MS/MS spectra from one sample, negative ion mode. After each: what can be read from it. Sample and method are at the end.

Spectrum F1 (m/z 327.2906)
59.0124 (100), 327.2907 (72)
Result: Ion formula C20H39O3-; adduct and structure open. Energy setting: 27.5.

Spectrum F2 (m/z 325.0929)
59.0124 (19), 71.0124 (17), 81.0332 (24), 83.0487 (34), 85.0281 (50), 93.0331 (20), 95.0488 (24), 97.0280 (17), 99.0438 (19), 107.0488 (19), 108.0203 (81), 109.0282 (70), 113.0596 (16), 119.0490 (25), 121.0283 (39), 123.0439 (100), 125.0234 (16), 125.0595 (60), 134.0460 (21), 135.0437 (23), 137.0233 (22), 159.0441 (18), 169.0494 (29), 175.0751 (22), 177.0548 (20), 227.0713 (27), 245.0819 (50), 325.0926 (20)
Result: Ion formula probably C15H17O8-. Energy setting: 27.5.

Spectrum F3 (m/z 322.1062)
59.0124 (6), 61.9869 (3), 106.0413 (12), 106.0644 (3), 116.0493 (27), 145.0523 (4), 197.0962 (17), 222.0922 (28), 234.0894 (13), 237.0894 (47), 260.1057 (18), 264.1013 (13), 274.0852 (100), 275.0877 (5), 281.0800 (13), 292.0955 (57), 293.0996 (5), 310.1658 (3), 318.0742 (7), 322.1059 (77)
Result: Neutral losses: CH2O to 292.0955. Fragments with one fitting formula: 106.0413 C5H4N3-. Energy setting: 27.5.

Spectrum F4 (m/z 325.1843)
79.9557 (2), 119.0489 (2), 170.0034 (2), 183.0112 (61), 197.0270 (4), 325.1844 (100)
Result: Ion formula probably C18H29O3S-. This spectrum alone may not be enough to confirm it. Energy setting: 27.5.

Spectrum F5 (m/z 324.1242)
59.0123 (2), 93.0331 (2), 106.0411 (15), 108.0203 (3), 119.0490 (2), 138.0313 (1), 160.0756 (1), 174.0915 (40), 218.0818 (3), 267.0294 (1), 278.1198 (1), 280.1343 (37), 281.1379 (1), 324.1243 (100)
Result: Ion C19H18NO4-, likely [M-H]- of C19H19NO4; structure open. Energy setting: 27.5.

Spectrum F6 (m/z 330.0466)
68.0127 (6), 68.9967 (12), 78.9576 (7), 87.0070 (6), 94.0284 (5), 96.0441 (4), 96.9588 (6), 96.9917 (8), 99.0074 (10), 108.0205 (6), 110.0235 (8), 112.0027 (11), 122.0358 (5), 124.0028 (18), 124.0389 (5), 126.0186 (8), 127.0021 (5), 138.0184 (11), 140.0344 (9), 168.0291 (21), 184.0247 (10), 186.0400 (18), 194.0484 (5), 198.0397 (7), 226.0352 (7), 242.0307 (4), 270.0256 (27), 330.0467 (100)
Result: Neutral losses: C2H4O2 to 270.0256. Fragments with one fitting formula: 122.0358 C5H4N3O-, 108.0205 C4H2N3O-. Energy setting: 27.5.

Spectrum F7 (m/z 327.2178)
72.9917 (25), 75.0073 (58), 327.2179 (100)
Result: Ion C18H31O5-, likely [M-H]- of C18H32O5; structure open. Energy setting: 27.5.

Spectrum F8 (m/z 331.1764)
59.0125 (16), 87.0436 (35), 108.0202 (10), 153.1274 (61), 163.1119 (13), 169.1222 (9), 181.1229 (22), 197.1176 (6), 199.1335 (36, C11H19O3- (C5H8O4 lost)), 207.1851 (3), 215.1296 (5, C11H19O4- (C5H8O3 lost)), 225.1130 (26, C12H17O4- (C4H10O3 lost)), 243.1237 (100, C12H19O5- (C4H8O2 lost)), 246.1384 (3), 257.0833 (5), 261.1342 (26, C12H21O6- (C4H6O lost)), 331.1764 (43, precursor)
Result: Ion formula probably C16H27O7-. Confidence 0.73. Energy setting: 27.5.

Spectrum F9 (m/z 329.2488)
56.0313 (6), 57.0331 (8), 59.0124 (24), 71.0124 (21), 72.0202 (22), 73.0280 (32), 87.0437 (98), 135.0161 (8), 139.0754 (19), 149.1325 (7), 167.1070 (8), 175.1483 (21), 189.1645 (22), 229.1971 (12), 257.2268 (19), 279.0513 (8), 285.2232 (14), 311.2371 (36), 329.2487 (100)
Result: Ion C22H33O2-, likely [M-H]- of C22H34O2; structure open. Energy setting: 27.5.

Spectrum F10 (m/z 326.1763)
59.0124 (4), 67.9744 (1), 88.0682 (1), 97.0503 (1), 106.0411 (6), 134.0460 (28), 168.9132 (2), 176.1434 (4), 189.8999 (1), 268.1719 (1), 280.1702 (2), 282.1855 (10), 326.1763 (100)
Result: Ion formula probably C20H24NO3-. Energy setting: 27.5.

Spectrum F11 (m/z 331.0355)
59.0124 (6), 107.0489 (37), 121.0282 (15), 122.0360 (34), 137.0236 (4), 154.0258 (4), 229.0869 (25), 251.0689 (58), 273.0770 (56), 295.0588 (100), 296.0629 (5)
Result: Neutral losses: HCl to 295.0588, HPO3 to 251.0689. Fragments with one fitting formula: 122.0360 C5H4N3O-. Energy setting: 27.5.

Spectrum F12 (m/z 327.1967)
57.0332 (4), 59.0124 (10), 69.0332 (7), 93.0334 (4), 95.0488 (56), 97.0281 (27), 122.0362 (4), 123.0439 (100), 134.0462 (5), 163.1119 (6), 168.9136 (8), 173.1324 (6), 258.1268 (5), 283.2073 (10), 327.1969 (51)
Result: Ion formula probably C21H27O3-. Energy setting: 27.5.

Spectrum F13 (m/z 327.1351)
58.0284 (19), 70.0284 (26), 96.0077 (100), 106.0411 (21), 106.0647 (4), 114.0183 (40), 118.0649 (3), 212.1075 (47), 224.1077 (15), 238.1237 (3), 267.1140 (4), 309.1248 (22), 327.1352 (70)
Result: Ion formula probably C18H19N2O4-. Energy setting: 27.5.

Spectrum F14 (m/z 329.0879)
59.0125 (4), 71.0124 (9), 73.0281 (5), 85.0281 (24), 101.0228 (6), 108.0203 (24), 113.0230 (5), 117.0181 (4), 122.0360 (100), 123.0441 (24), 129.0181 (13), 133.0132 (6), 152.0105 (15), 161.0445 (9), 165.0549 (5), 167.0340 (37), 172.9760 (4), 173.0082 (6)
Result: Fragments with one fitting formula: 122.0360 C5H4N3O-, 108.0203 C4H2N3O-. Energy setting: 27.5.

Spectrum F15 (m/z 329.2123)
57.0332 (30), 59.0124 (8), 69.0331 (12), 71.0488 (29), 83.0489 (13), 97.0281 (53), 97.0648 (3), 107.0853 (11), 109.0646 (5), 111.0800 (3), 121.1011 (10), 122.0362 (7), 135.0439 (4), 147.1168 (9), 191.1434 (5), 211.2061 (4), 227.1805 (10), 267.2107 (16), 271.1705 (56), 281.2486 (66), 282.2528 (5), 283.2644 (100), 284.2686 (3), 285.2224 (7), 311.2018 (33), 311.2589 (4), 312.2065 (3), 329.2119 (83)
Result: Ion C21H29O3-, likely [M-H]- of C21H30O3; structure open. Energy setting: 27.5.

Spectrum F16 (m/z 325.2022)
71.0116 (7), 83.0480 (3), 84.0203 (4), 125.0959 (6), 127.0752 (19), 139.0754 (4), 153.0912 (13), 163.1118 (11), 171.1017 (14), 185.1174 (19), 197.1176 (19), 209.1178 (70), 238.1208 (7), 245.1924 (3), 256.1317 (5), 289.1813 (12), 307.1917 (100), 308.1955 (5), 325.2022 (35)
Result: Neutral losses: H2O to 307.1917, 2 H2O to 289.1813. Energy setting: 27.5.

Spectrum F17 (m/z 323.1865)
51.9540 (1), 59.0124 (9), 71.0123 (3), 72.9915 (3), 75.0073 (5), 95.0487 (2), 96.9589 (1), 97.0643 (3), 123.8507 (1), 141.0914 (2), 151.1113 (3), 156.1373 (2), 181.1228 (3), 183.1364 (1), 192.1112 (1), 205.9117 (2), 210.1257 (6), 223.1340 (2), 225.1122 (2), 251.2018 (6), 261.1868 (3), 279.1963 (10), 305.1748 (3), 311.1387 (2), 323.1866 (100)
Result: Ion C18H27O5-, likely [M-H]- of C18H28O5; structure open. Energy setting: 27.5.

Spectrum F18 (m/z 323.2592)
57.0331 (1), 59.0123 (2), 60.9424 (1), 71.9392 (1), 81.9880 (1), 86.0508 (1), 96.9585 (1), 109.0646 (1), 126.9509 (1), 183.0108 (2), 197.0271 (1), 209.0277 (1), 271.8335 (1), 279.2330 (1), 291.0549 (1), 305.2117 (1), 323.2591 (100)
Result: Ion formula probably C20H35O3-. Energy setting: 27.5.

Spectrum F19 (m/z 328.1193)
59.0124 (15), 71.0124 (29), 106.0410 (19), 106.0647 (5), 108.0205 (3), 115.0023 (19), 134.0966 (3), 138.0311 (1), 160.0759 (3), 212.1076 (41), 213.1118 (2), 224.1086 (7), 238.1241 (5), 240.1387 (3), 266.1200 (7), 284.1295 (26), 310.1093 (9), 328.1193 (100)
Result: Ion formula probably C18H18NO5-. Energy setting: 27.5.

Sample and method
Organism listed for the study: Marchantia polymorpha
Acquired on: Q Exactive
Study: Reference metabolome of Marchantia polymorpha, several tissues, redundant spectra removed
